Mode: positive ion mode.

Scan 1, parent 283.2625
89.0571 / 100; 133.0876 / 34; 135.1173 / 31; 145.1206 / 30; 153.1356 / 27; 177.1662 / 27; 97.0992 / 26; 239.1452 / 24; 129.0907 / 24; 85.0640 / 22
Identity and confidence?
Best ion formula, uncertain: C18H35O2+. Much of the strong signal is not assigned to this ion. Observed at 59 s.

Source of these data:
Organism or sample type: Homo sapiens
Acquired on: maXis
Preparation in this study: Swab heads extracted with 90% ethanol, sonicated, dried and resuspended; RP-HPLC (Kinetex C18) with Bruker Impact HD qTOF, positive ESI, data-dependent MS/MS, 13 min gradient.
Extract: 90% ethanol
Method: RP C18 LC-MS/MS positive, maXis qTOF
Material: feces (swab extract)
Dataset: AMG 500 antibiotics 09222016
Tags: Fecal, American Gut, antibiotic
Accession: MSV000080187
